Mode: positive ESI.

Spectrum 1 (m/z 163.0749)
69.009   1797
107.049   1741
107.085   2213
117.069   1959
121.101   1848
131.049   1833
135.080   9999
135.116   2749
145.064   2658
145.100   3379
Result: Tentative composition C10H11O2+. Some main peaks are unassigned, so the spectrum may be mixed. It comes off at 6.2 min.

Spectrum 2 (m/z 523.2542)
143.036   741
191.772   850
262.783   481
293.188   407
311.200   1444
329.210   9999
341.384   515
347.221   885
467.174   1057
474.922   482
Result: Ion C27H39O10+, likely [M+H]+ of C27H38O10; structure open. It comes off at 6.3 min.
Peak formulas, by exact mass: 293.188: C21H25O+; 311.200: C21H27O2+; 329.210: C21H29O3+; 347.221: C21H31O4+

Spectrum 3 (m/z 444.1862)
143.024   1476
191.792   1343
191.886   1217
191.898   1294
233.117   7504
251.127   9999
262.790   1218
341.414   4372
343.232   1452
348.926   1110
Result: Tentative composition C20H30NO10+. It comes off at 6.3 min.
Peak formulas, by exact mass: 233.117: C14H17O3+; 251.127: C14H19O4+

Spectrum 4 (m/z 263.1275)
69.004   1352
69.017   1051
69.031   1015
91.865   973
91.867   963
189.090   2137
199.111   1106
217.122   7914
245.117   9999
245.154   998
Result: Ion C15H19O4+, likely [M+H]+ of C15H18O4; structure open. It comes off at 6.3 min.
Peak formulas, by exact mass: 189.090: C12H13O2+ (loss of C3H6O2); 199.111: C14H15O+ (loss of CH2O2 + H2O); 217.122: C14H17O2+ (loss of CH2O2); 245.117: C15H17O3+ (loss of H2O)

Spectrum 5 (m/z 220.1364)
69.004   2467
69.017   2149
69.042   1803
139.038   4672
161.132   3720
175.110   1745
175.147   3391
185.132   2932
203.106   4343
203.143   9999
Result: Ion formula C10H22NO2S+; adduct and structure open. A better scan would help confirm this. Some main peaks are unassigned, so the spectrum may be mixed. It comes off at 6.3 min.

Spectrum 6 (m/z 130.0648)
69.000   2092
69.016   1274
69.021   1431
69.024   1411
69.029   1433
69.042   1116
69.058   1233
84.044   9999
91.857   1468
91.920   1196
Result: Tentative composition C9H8N+. May be an in-source fragment. Some main peaks are unassigned, so the spectrum may be mixed. It comes off at 6.4 min.

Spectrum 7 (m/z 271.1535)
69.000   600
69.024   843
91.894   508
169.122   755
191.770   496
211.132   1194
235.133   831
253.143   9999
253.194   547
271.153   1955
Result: Ion C14H23O5+, likely [M+H]+ of C14H22O5; structure open. It comes off at 6.4 min.
Peak formulas, by exact mass: 169.122: C10H17O2+; 211.132: C12H19O3+ (loss of C2H4O2); 235.133: C14H19O3+ (loss of 2 H2O); 253.143: C14H21O4+ (loss of H2O); 271.153: precursor

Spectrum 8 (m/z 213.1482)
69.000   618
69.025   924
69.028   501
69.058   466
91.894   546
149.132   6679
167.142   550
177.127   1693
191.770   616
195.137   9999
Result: Ion formula C12H21O3+; adduct and structure open. A better scan would help confirm this. It comes off at 6.4 min.
Peak formulas, by exact mass: 149.132: C11H17+ (loss of CH2O2 + H2O); 167.142: C11H19O+ (loss of CH2O2); 177.127: C12H17O+ (loss of 2 H2O); 195.137: C12H19O2+ (loss of H2O)

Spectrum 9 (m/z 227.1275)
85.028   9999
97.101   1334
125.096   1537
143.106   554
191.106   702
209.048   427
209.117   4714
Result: Ion C12H19O4+, likely [M+H]+ of C12H18O4; structure open. It comes off at 6.6 min.
Peak formulas, by exact mass: 85.028: C4H5O2+; 97.101: C7H13+; 125.096: C8H13O+; 143.106: C8H15O2+ (loss of C4H4O2); 191.106: C12H15O2+ (loss of 2 H2O); 209.117: C12H17O3+ (loss of H2O)

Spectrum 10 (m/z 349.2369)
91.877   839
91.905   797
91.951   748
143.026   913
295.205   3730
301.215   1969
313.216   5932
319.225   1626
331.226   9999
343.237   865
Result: Ion C21H33O4+, likely [M+H]+ of C21H32O4; structure open. It comes off at 6.8 min.
Ranked candidates for C21H32O4 [M+H]+: Alfadolone, CC12CC(=O)C3C(CCC4CC(O)CCC43C)C1CCC2C(=O)CO (24%); CC(=O)C1(O)CCC2C3CCC4CC(O)CCC4(C)C3C(=O)CC21C (21%); 3,17,20-trihydroxy-pregn-5-en-11-one, CC(O)C1(O)CCC2C3CC=C4CC(O)CCC4(C)C3C(=O)CC21C (10%); none of these (45%)
Peak formulas, by exact mass: 295.205: C21H27O+ (loss of 3 H2O); 301.215: C20H29O2+ (loss of CH4O2); 313.216: C21H29O2+ (loss of 2 H2O); 319.225: C20H31O3+ (loss of CH2O); 331.226: C21H31O3+ (loss of H2O)

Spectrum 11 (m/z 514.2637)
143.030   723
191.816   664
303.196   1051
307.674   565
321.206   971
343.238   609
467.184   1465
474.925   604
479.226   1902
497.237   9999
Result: Tentative composition C25H40NO10+. It comes off at 6.9 min.
Peak formulas, by exact mass: 303.196: C19H27O3+; 321.206: C19H29O4+; 479.226: C25H35O9+ (loss of H2O + NH3); 497.237: C25H37O10+ (loss of NH3)

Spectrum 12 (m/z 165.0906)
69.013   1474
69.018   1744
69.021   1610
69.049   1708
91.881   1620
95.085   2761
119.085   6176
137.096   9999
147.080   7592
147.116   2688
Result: Ion C10H13O2+, likely [M+H]+ of C10H12O2; structure open. It comes off at 7.0 min.
Peak formulas, by exact mass: 95.085: C7H11+ (loss of C3H2O2); 119.085: C9H11+ (loss of CH2O2); 137.096: C9H13O+ (loss of CO); 147.080: C10H11O+ (loss of H2O)

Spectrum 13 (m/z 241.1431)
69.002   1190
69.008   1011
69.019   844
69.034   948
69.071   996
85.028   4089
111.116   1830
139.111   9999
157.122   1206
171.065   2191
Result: Tentative composition C13H21O4+. It comes off at 7.1 min.
Peak formulas, by exact mass: 69.034: C4H5O+; 69.071: C5H9+; 85.028: C4H5O2+; 111.116: C8H15+; 139.111: C9H15O+; 157.122: C9H17O2+ (loss of C4H4O2); 171.065: C8H11O4+ (loss of C5H10)

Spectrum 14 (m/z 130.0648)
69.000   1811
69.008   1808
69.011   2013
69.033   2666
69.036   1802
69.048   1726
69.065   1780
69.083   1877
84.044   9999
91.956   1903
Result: Unassigned. It comes off at 7.2 min.

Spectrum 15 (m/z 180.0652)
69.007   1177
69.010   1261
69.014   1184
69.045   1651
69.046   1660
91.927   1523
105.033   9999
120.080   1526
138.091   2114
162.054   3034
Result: Tentatively Hippuric acid, O=C(O)CNC(=O)c1ccccc1 (C9H9NO3, [M+H]+). Some main peaks are unassigned, so the spectrum may be mixed. It comes off at 7.2 min.

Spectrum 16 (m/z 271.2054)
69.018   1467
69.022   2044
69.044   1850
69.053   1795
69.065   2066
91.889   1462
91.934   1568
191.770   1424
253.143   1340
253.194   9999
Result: Tentative composition C19H27O+. Some main peaks are unassigned, so the spectrum may be mixed. It comes off at 7.3 min.

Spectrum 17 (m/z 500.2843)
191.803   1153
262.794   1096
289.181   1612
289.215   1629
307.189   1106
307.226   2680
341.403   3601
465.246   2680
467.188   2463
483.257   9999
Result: Ion C25H42NO9+, likely [M+NH4]+ of C25H38O9; structure open. Class: Steroids and steroid derivatives. A better scan would help confirm this. It comes off at 7.5 min.
Ranked candidates for C25H38O9 [M+NH4]+: 11-beta-hydroxyandrosterone-3-glucuronide, CC12CC(O)C3C(CCC4CC(OC5OC(C(=O)O)C(O)C(O)C5O)CCC43C)C1CCC2=O (26%); CC12CC(O)C3C(CCC4CC(OC(=O)C(O)C(O)C(O)C(O)C=O)CCC43C)C1CCC2=O (4%); none of these (70%)
Peak formulas, by exact mass: 289.215: C19H29O2+; 307.189: C18H27O4+; 307.226: C19H31O3+; 465.246: C25H37O8+ (loss of H2O + NH3); 483.257: C25H39O9+ (loss of NH3)

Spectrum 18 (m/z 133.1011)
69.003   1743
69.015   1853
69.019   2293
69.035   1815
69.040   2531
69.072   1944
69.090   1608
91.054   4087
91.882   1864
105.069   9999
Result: Ion formula C10H13+; adduct and structure open. Some main peaks are unassigned, so the spectrum may be mixed. It comes off at 7.5 min.

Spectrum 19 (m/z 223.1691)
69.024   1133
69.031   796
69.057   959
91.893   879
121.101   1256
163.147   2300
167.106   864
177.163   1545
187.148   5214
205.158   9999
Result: Ion C14H23O2+, likely [M+H]+ of C14H22O2; structure open. It comes off at 7.6 min.
Ranked candidates for C14H22O2 [M+H]+: 5-[(4-propan-2-ylcyclohexen-1-yl)methyl]oxolan-2-one, CC(C)C1CC=C(CC2CCC(=O)O2)CC1 (15%); CC1(C)CCCC2C3CC(=O)OC3CCC21 (12%); 5-[2-(4-methylcyclohex-3-en-1-yl)propyl]oxolan-2-one, CC1=CCC(C(C)CC2CCC(=O)O2)CC1 (10%); none of these (63%)
Peak formulas, by exact mass: 121.101: C9H13+; 163.147: C12H19+ (loss of C2H4O2); 167.106: C10H15O2+ (loss of C4H8); 177.163: C13H21+ (loss of CH2O2); 187.148: C14H19+ (loss of 2 H2O); 205.158: C14H21O+ (loss of H2O)

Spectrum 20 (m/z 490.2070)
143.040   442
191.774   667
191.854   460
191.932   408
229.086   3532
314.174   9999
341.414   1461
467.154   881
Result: Tentative composition C25H32NO9+. It comes off at 7.8 min.
Peak formulas, by exact mass: 229.086: C14H13O3+; 314.174: C19H24NO3+

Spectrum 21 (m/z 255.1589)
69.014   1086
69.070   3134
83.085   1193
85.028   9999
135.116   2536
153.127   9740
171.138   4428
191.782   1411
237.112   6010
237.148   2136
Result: Ion C14H23O4+, likely [M+H]+ of C14H22O4; structure open. It comes off at 8.0 min.
Peak formulas, by exact mass: 69.070: C5H9+; 83.085: C6H11+; 85.028: C4H5O2+; 135.116: C10H15+; 153.127: C10H17O+; 171.138: C10H19O2+ (loss of C4H4O2); 237.148: C14H21O3+ (loss of H2O)

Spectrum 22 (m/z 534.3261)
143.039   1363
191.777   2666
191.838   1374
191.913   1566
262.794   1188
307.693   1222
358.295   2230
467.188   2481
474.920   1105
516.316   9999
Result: Ranked ion formulas (unconfirmed): C26H48NO10+ (23% of fragment height). Losses from the precursor: H2O to 516.316, C6H8O6 to 358.295. It comes off at 8.0 min.

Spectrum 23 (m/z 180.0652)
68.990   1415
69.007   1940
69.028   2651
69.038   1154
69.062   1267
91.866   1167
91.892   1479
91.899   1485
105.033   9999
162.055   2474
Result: Tentatively Hippuric acid, O=C(O)CNC(=O)c1ccccc1 (C9H9NO3, [M+H]+). Some main peaks are unassigned, so the spectrum may be mixed. It comes off at 8.1 min.

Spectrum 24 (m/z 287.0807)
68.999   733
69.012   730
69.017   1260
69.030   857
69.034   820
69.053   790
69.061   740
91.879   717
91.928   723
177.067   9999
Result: Ion C9H21O6P2+, likely [M+H]+ of C9H20O6P2; structure open. It comes off at 8.2 min.
Ranked candidates for C9H20O6P2 [M+H]+: CCC1(COP(C)(=O)OC)COP(C)(=O)OC1 (38%); none of these (62%)
Peak formulas, by exact mass: 69.034: C4H5O+; 177.067: C7H14O3P+

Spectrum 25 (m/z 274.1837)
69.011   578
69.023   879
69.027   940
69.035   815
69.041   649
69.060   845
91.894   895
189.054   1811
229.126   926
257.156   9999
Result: Tentative composition C14H28NO2S+. It comes off at 8.2 min.
Peak formulas, by exact mass: 229.126: C12H21O2S+ (loss of C2H7N); 257.156: C14H25O2S+ (loss of NH3)

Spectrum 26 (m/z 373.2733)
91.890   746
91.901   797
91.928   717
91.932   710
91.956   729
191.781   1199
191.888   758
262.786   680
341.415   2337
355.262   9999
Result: Ion C24H37O3+, likely [M+H]+ of C24H36O3; structure open. It comes off at 8.3 min.
Peak formulas, by exact mass: 355.262: C24H35O2+ (loss of H2O)

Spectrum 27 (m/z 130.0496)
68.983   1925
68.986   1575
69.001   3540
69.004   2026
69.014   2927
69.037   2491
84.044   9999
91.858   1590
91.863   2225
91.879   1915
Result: Ion formula C5H8NO3+; adduct and structure open. Some main peaks are unassigned, so the spectrum may be mixed. It comes off at 8.4 min.

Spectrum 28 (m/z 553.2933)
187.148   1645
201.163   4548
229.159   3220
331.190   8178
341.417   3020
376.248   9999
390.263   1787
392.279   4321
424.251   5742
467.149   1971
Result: Tentative composition C28H45N2O7S+. It comes off at 8.6 min.
Peak formulas, by exact mass: 187.148: C14H19+; 201.163: C15H21+; 229.159: C16H21O+; 331.190: C20H27O4+; 376.248: C22H34NO4+; 390.263: C23H36NO4+; 392.279: C23H38NO4+; 424.251: C23H38NO4S+

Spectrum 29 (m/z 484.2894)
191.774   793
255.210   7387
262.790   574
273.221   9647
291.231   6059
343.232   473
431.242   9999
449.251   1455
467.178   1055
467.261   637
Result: Tentatively Androsterone glucuronide, CC12CCC3C(CCC4CC(OC5OC(C(=O)O)C(O)C(O)C5O)CCC43C)C1CCC2=O or a related isomer (C25H38O8, [M+NH4]+). It comes off at 8.7 min.
Ranked candidates for C25H38O8 [M+NH4]+: Androsterone glucuronide, CC12CCC3C(CCC4CC(OC5OC(C(=O)O)C(O)C(O)C5O)CCC43C)C1CCC2=O (55%); 5alpha-dihydrotestosterone 17-O-(beta-glucuronate), CC12CCC(=O)CC1CCC1C2CCC2(C)C(OC3OC(C(=O)O)C(O)C(O)C3O)CCC12 (13%); CC12CCC3C(CCC4CC(OC(=O)C5OC(O)C(O)C(O)C5O)CCC43C)C1CCC2=O (7%); none of these (25%)
Peak formulas, by exact mass: 255.210: C19H27+; 273.221: C19H29O+; 291.231: C19H31O2+; 431.242: C25H35O6+ (loss of 2 H2O + NH3); 449.251: C25H37O7+ (loss of H2O + NH3)

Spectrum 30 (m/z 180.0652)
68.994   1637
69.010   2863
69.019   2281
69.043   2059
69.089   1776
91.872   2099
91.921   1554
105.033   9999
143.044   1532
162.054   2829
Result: Ion C9H10NO3+, likely [M+H]+ of C9H9NO3; structure open. Some main peaks are unassigned, so the spectrum may be mixed. It comes off at 8.9 min.

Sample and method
Organism or sample type: Homo sapiens
Mass spectrometer: LTQ Orbitrap
Treatment: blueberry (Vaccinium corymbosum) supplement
Method: positive ionization, DDA, LTQ Orbitrap
Time: 24 h
Material: urine
Title: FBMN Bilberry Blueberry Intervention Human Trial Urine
